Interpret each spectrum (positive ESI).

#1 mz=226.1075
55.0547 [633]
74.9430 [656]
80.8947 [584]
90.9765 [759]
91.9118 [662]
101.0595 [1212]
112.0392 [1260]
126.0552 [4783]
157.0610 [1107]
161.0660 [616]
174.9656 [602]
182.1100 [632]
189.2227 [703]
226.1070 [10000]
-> Ion formula probably C11H16NO4+. A better scan would help confirm this. Estimated probability 0.84. Observed at 2.1 min.
Candidates for C11H15NO4 [M+H]+, with the chance of each: Cc1c(O)c(=O)ccn1C1CCC(CO)O1, p=0.17; not listed, p=0.83

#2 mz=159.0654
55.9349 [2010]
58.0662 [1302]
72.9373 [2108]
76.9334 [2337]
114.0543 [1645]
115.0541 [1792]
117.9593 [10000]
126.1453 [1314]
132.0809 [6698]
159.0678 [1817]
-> Ion formula probably C7H11O4+. A better scan would help confirm this. Some main peaks are unassigned, so the spectrum may be mixed. Observed at 2.2 min.

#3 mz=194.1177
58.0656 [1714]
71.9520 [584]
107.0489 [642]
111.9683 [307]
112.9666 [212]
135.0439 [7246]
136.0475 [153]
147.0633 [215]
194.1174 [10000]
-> Mass differences fit C3H9N to 135.0439. Fragments: 135.0439 C8H7O2+, 107.0489 C7H7O+, 58.0656 C3H8N+. [M]+ of C11H16NO2; best candidate, uncertain: (4-carboxyphenyl)methyl-trimethylazanium, C[N+](C)(C)Cc1ccc(C(=O)O)cc1. Estimated probability 0.58. Observed at 2.3 min.
Candidates for C11H16NO2 [M]+, with the chance of each: (4-carboxyphenyl)methyl-trimethylazanium, C[N+](C)(C)Cc1ccc(C(=O)O)cc1, p=0.58; (3-carboxyphenyl)methyl-trimethylazanium, C[N+](C)(C)Cc1cccc(C(=O)O)c1, p=0.06; not listed, p=0.36

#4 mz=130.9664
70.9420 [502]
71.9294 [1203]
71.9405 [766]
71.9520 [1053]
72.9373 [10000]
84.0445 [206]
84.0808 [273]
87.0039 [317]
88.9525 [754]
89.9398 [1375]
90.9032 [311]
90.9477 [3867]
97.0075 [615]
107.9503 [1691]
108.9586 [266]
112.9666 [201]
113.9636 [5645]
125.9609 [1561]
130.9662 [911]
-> Reads as inorganic or metal-containing ion. Estimated probability 0.80. Observed at 2.1 min.

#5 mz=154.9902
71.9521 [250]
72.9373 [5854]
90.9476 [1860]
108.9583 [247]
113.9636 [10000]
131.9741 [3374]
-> Reads as inorganic or metal-containing ion. Estimated probability 0.80. Observed at 1.8 min.

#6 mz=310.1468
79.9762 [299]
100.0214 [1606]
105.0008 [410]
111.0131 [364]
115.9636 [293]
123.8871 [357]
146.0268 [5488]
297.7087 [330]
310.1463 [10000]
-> Ion formula probably C16H24NO3S+. A better scan would help confirm this. Estimated probability 0.80. Observed at 1.9 min.
Candidates for C16H23NO3S [M+H]+, with the chance of each: CCC(C)(C)c1ccc(OCC2NC(C(=O)O)CS2)cc1, p=0.24; Cc1ccc(C(C)(C)C)c(OCC2NC(C(=O)O)CS2)c1, p=0.07; not listed, p=0.69

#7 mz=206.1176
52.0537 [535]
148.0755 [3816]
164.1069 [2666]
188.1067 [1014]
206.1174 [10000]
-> Mass differences fit H2O to 188.1067, C2H2O to 164.1069. C12H16NO2+; most likely C12H15NO2 as [M+H]+. No structure assigned. Estimated probability 0.89. Observed at 1.9 min.
Candidates for C12H15NO2 [M+H]+, with the chance of each: 4-(3-methoxyanilino)pent-3-en-2-one, COc1cccc(NC(C)=CC(C)=O)c1, p=0.27; 4-(4-methoxyanilino)pent-3-en-2-one, COc1ccc(NC(C)=CC(C)=O)cc1, p=0.13; COc1ccc(N=C(C)CC(C)=O)cc1, p=0.05; not listed, p=0.55

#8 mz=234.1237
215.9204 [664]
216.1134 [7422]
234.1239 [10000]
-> Mass differences fit H2O to 216.1134. C12H16N3O2+; most likely C12H15N3O2 as [M+H]+. No structure assigned. A better scan would help confirm this. Estimated probability 0.84. Observed at 2.3 min.

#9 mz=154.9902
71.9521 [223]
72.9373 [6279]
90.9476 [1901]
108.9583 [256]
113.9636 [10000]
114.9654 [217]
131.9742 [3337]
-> Reads as inorganic or metal-containing ion. Estimated probability 0.80. Observed at 1.5 min.

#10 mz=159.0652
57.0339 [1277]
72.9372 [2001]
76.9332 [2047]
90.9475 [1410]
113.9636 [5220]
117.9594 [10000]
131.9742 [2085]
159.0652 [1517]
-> Ion formula probably C7H11O4+. A better scan would help confirm this. Some main peaks are unassigned, so the spectrum may be mixed. Observed at 1.9 min.

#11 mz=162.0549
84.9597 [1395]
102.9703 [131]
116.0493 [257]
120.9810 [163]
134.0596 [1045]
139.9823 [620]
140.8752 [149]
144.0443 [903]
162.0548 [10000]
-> Mass differences fit H2O to 144.0443, CO to 134.0596, CH2O2 to 116.0493. Ion formula probably C9H8NO2+. Observed at 1.8 min.

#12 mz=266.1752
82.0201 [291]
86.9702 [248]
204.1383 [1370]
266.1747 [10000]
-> C15H24NO3+; most likely C15H23NO3 as [M+H]+. No structure assigned. Estimated probability 0.88. Observed at 2.3 min.

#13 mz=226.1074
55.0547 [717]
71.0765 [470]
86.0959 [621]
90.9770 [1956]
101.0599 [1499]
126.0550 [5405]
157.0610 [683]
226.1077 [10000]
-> Ion formula probably C11H16NO4+. Estimated probability 0.63. Observed at 1.6 min.
Candidates for C11H15NO4 [M+H]+, with the chance of each: 5-(3-hydroxy-2-methyl-4-oxo-1-pyridinyl)pentanoic acid, Cc1c(O)c(=O)ccn1CCCCC(=O)O, p=0.35; not listed, p=0.65

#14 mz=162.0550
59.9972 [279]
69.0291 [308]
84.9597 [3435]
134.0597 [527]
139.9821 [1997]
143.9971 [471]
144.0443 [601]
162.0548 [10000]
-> Mass differences fit H2O to 144.0443, CO to 134.0597. Ion formula probably C9H8NO2+. Observed at 1.5 min.

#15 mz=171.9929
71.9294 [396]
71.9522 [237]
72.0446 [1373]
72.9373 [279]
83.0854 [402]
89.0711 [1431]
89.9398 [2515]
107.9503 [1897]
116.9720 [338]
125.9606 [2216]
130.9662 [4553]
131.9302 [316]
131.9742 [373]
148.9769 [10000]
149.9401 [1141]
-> Reads as inorganic or metal-containing ion. Estimated probability 0.80. Observed at 1.7 min.

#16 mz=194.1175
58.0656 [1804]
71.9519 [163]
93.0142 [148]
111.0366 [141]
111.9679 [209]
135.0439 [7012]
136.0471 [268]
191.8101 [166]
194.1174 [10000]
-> Mass differences fit C3H9N to 135.0439. [M]+ of C11H16NO2; best candidate, uncertain: (4-carboxyphenyl)methyl-trimethylazanium, C[N+](C)(C)Cc1ccc(C(=O)O)cc1. Estimated probability 0.57. Observed at 1.6 min.
Candidates for C11H16NO2 [M]+, with the chance of each: (4-carboxyphenyl)methyl-trimethylazanium, C[N+](C)(C)Cc1ccc(C(=O)O)cc1, p=0.57; (3-carboxyphenyl)methyl-trimethylazanium, C[N+](C)(C)Cc1cccc(C(=O)O)c1, p=0.06; not listed, p=0.37

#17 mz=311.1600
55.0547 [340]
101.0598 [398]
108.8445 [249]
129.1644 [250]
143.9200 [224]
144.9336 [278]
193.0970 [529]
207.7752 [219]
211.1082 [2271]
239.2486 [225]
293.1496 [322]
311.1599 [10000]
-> Mass differences fit H2O to 293.1496. C15H23N2O5+; most likely C15H22N2O5 as [M+H]+. No structure assigned. A better scan would help confirm this. Estimated probability 0.76. Observed at 2.3 min.

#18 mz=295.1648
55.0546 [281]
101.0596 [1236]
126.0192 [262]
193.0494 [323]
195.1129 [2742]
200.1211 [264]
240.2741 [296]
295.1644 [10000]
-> Composition C15H23N2O4+; not identified further. A better scan would help confirm this. Estimated probability 0.96. Observed at 2.1 min.

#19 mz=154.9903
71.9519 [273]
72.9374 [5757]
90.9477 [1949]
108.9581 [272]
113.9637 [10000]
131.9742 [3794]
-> Reads as inorganic or metal-containing ion. Estimated probability 0.80. Observed at 2.2 min.

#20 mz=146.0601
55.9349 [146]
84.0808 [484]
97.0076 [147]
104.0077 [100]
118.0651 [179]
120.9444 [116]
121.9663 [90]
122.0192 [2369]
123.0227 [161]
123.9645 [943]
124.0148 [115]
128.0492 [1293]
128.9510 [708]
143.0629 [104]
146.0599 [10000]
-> Mass differences fit H2O to 128.0492. Composition C9H8NO+; not identified further. Observed at 2.3 min.

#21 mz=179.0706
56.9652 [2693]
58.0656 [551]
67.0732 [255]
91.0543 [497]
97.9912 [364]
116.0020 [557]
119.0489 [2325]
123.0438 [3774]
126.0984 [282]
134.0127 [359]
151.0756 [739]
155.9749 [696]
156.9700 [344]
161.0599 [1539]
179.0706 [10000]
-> Mass differences fit H2O to 161.0599, CO to 151.0756, C2H4O2 to 119.0489. Peaks explained: 161.0599 C10H9O2+, 151.0756 C9H11O2+, 123.0438 C7H7O2+, 119.0489 C8H7O+, 91.0543 C7H7+. C10H11O3+; most likely C10H10O3 as [M+H]+. No structure assigned. Estimated probability 0.76. Observed at 2.2 min.
Candidates for C10H10O3 [M+H]+, with the chance of each: 5,6-dihydroxy-2-methyl-2,3-dihydroinden-1-one, CC1Cc2cc(O)c(O)cc2C1=O, p=0.09; Coniferyl aldehyde, COc1cc(C=CC=O)ccc1O, p=0.05; not listed, p=0.86

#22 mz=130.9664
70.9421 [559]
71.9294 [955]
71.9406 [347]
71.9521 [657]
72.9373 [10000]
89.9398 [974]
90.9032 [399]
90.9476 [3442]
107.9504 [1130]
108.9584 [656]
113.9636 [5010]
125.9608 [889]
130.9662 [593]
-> Reads as inorganic or metal-containing ion. Estimated probability 0.80. Observed at 1.7 min.

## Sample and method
Sample origin: Rattus
Mass spectrometer: Q Exactive
Preparation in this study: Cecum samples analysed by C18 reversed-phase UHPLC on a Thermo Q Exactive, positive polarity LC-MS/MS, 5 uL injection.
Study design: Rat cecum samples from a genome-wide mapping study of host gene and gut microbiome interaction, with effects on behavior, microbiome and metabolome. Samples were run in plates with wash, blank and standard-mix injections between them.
Material: cecum
Method: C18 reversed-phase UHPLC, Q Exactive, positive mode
Dataset: SEED - Rat Cecum
Accession: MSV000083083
